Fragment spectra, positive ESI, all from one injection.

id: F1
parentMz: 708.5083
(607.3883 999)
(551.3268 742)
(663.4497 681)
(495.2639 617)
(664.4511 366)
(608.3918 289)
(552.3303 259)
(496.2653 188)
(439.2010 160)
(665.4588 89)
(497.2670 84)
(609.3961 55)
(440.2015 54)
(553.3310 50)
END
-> Precursor loses C2H7N to 663.4497. Ranked ion formulas (unconfirmed): C40H70NO9+ (90% of fragment height). Retention time: 694 s.

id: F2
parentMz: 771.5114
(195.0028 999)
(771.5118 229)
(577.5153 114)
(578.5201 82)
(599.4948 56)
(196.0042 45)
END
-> C40H77NaO10P+; most likely C40H77O10P as [M+Na]+. No structure assigned. Likely class: Glycerophospholipids. Retention time: 655 s.
Assigned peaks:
  195.0028 C3H9NaO6P+
  771.5118 precursor

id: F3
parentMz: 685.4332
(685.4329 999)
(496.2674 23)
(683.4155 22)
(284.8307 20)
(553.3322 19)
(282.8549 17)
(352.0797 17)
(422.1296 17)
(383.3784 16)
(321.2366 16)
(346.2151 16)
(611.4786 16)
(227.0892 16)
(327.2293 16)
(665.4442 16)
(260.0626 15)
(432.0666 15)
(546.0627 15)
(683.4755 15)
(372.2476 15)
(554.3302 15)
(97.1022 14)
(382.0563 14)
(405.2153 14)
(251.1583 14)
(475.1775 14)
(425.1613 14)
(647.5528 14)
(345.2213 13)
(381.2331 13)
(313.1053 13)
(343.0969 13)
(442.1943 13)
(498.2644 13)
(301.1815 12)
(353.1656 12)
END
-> Best ion formula, uncertain: C42H63NaO4P+. This ion alone may not settle the call. Retention time: 692 s.

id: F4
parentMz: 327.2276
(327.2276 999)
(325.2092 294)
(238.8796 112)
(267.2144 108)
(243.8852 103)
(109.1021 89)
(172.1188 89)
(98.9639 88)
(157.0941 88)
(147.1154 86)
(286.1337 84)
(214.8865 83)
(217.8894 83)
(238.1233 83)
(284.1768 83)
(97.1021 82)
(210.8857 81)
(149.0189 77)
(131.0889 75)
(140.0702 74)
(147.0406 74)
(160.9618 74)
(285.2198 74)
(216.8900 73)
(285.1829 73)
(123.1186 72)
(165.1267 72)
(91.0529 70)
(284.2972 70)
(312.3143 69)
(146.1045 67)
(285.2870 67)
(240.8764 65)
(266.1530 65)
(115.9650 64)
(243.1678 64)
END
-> Precursor loses C2H2O to 285.2198, C3H6 to 285.1829. Small ions: 123.1186 C9H15+, 109.1021 C8H13+, 97.1021 C7H13+. Retention time: 637 s.

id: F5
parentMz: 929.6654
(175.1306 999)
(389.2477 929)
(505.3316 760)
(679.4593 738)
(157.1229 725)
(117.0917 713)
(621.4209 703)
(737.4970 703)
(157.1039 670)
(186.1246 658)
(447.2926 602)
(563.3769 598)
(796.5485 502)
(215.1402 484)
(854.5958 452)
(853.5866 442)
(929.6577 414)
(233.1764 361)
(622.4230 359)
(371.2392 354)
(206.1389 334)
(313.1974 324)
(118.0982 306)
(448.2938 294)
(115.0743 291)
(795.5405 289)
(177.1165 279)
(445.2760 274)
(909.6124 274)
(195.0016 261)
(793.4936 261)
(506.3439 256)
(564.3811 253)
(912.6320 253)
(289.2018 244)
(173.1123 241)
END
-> Small ions: 118.0982 C4H12N3O+. Retention time: 662 s.

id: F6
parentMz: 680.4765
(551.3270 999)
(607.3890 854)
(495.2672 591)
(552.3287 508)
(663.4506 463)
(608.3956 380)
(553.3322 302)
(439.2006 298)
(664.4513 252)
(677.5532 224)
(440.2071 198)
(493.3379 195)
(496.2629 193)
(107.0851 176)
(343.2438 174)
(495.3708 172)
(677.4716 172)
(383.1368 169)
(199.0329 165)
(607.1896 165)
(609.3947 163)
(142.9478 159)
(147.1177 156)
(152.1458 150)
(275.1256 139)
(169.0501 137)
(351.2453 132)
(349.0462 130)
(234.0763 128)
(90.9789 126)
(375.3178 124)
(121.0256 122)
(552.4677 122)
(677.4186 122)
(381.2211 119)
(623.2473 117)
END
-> Best ion formula, uncertain: C42H67NO4P+. Likely class: Organic phosphoric acids and derivatives. This scan alone may not settle the call. Retention time: 696 s.
Assigned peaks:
  107.0851 C8H11+
  147.1177 C11H15+
  381.2211 C21H34O4P+
  383.1368 C22H24O4P+
  439.2006 C26H32O4P+
  495.2672 C30H40O4P+
  496.2629 C29H39NO4P+
  551.3270 C34H48O4P+
  552.3287 C33H47NO4P+
  607.3890 C38H56O4P+ (loss of C4H11N)
  663.4506 C42H64O4P+ (loss of NH3)
  664.4513 C41H63NO4P+ (loss of CH4)

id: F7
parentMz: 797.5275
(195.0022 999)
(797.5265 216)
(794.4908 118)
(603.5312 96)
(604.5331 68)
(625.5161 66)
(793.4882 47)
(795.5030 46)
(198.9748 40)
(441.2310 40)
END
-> Best ion formula, uncertain: C42H79NaO10P+. Retention time: 657 s.
Assigned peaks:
  195.0022 C3H9NaO6P+
  198.9748 C5H5NaO5P+
  797.5265 precursor

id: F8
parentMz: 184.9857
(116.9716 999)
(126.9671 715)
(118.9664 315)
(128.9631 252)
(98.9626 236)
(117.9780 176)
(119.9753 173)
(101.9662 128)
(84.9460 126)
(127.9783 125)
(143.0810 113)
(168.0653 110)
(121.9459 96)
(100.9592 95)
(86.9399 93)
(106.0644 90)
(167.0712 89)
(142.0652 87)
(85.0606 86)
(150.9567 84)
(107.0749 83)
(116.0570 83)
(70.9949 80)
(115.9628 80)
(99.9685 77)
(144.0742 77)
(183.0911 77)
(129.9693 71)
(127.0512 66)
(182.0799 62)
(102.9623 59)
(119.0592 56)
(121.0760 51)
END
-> Likely inorganic or metal-containing ion. Retention time: 678 s.

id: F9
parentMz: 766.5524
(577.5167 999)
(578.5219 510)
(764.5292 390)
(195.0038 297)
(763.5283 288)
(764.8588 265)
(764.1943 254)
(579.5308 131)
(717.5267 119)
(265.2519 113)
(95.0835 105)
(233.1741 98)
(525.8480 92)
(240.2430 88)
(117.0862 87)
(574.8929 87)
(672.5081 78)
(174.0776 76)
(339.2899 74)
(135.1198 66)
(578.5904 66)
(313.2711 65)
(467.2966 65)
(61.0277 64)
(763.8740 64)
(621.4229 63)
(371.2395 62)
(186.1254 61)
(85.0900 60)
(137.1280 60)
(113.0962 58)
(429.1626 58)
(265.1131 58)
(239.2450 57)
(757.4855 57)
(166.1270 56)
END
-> Best ion formula, uncertain: C40H81NO10P+. Retention time: 651 s.
Assigned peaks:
  61.0277 C2H5O2+
  113.0962 C7H13O+
  174.0776 C7H12NO4+
  195.0038 C5H8O6P+
  233.1741 C12H25O4+
  265.2519 C18H33O+
  313.2711 C19H37O3+
  339.2899 C21H39O3+
  578.5219 C33H73NO4P+
  578.5904 C38H76NO2+

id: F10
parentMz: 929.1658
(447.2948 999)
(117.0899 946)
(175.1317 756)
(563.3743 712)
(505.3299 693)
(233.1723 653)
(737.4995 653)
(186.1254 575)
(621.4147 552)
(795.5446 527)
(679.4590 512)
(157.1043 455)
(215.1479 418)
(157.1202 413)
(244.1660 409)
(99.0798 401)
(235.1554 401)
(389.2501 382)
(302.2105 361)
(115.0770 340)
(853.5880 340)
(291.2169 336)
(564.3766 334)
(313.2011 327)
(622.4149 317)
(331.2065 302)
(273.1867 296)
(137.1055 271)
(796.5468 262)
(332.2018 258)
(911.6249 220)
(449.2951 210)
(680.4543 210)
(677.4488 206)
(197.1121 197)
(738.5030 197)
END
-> Small ions: 115.0770 C6H11O2+. Retention time: 660 s.

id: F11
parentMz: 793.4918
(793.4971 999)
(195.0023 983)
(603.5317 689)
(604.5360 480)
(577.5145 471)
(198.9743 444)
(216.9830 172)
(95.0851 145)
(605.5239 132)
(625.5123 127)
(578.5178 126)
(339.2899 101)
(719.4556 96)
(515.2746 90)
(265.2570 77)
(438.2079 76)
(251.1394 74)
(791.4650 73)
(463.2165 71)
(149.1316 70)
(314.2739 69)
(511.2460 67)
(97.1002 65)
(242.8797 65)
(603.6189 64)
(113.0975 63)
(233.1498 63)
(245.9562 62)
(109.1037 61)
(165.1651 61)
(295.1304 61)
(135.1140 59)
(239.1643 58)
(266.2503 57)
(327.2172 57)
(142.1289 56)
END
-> Best ion formula, uncertain: C42H75NaO10P+. This scan alone may not settle the call. Retention time: 653 s.
Assigned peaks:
  97.1002 C7H13+
  113.0975 C7H13O+
  165.1651 C12H21+
  195.0023 C3H9NaO6P+
  233.1498 C13H22NaO2+
  719.4556 C39H69NaO8P+ (loss of C3H6O2)
  793.4971 precursor

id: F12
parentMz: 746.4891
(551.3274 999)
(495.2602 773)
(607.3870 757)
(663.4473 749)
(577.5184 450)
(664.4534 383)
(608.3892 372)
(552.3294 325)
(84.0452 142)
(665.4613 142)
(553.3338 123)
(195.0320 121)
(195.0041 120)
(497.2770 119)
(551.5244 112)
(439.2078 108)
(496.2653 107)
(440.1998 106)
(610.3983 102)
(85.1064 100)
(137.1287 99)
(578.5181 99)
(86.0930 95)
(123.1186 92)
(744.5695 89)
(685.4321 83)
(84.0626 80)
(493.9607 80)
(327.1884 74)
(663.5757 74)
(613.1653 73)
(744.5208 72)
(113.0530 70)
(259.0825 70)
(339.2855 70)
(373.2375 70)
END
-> Small ions: 123.1186 C9H15+, 84.0452 C4H6NO+. Retention time: 694 s.

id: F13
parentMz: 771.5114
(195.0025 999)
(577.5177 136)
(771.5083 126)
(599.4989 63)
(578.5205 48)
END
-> C40H77NaO10P+; most likely C40H77O10P as [M+Na]+. No structure assigned. Likely class: Glycerophospholipids. Retention time: 687 s.
Assigned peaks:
  195.0025 C3H9NaO6P+
  771.5083 precursor

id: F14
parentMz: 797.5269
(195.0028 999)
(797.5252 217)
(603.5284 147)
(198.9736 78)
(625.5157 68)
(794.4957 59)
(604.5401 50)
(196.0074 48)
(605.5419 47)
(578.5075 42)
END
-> C42H79NaO10P+; most likely C42H79O10P as [M+Na]+. No structure assigned. Likely class: Glycerophospholipids. Retention time: 689 s.
Assigned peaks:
  195.0028 C3H9NaO6P+
  797.5252 precursor

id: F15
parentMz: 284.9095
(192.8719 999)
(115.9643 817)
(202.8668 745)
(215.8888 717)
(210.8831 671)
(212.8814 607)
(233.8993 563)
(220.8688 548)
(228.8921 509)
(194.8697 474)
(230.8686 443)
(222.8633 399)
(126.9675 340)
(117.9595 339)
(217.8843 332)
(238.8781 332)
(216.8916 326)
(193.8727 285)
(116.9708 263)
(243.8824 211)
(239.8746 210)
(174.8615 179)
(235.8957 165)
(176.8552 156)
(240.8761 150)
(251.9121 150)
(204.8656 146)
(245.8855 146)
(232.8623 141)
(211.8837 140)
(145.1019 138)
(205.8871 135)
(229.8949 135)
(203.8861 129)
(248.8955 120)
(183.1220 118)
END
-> Likely inorganic or metal-containing ion. Retention time: 684 s.

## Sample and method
Source given for the study: environmental samples
Mass spectrometer: maXis
Preparation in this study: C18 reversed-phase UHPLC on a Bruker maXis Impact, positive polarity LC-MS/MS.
Material: bacterial isolate
Setting: cave
Data set: Cave Bacteria Metabolic Profiling
Tags: Cave Bacteria
